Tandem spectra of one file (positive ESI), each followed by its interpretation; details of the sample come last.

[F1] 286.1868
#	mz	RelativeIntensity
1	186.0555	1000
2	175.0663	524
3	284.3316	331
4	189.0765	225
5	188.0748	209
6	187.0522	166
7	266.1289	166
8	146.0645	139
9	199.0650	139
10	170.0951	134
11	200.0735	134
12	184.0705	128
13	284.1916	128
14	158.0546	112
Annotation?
Likely calcium adduct ion: CaC17H28N+. This scan alone may not settle the call. Estimated probability 0.68. RT 446 s.

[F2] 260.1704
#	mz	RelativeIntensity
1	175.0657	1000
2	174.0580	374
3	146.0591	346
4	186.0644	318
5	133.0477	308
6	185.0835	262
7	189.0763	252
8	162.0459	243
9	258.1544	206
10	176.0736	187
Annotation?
Likely calcium adduct ion: CaC15H26N+. This scan alone may not settle the call. Estimated probability 0.76. RT 453 s.

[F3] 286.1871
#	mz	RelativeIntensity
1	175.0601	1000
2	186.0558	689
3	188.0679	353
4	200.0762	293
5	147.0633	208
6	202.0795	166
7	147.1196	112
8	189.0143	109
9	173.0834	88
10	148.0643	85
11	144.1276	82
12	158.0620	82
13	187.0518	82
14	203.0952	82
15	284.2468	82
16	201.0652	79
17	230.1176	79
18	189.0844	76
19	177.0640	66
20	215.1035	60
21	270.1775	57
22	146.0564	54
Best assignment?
Likely calcium adduct ion: CaC17H28N+. This scan alone may not settle the call. Estimated probability 0.67. RT 457 s.

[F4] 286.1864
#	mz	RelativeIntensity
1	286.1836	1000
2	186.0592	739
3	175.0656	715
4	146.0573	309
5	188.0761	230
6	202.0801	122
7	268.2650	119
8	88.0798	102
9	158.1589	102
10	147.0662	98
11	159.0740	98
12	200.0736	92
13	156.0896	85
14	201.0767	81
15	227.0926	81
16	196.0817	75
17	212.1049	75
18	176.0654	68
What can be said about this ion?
Likely calcium adduct ion: CaC17H28N+. Estimated probability 0.81. RT 459 s.

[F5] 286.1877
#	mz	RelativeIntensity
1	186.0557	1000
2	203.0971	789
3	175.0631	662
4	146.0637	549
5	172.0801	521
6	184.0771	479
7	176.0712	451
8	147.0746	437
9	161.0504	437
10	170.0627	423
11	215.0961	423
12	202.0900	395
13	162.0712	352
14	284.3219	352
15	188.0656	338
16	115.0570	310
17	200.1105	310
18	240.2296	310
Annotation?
Likely calcium adduct ion: CaC17H28N+. This scan alone may not settle the call. Estimated probability 0.64. RT 469 s.

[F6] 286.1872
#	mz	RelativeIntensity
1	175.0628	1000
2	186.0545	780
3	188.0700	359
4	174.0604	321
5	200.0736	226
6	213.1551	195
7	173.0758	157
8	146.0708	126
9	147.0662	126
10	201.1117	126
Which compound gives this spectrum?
Likely calcium adduct ion: CaC17H28N+. This scan alone may not settle the call. Estimated probability 0.67. RT 480 s.

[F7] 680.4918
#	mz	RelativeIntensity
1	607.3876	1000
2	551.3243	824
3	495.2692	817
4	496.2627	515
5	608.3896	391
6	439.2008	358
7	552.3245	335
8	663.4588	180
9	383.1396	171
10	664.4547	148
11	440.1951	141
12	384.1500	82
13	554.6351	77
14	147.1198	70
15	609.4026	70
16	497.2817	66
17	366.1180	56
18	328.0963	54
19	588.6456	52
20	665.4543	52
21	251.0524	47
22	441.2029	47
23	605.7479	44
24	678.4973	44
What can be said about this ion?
Ion formula probably C42H67NO4P+. Class: Organic phosphoric acids and derivatives. Estimated probability 0.85. RT 503 s.
Fragment ions: 664.4547 = C41H63NO4P+; 663.4588 = C42H64O4P+; 609.4026 = C38H58O4P+; 607.3876 = C38H56O4P+; 552.3245 = C33H47NO4P+; 551.3243 = C34H48O4P+; 497.2817 = C30H42O4P+; 496.2627 = C29H39NO4P+; 495.2692 = C30H40O4P+; 440.1951 = C25H31NO4P+; 439.2008 = C26H32O4P+; 383.1396 = C22H24O4P+

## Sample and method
Source: Pseudomonas aeruginosa
Acquired on: microTOF LC
Preparation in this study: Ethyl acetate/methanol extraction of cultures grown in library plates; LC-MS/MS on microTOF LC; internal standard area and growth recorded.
Extract: ethyl acetate/methanol
Strain: PA14
Genotype: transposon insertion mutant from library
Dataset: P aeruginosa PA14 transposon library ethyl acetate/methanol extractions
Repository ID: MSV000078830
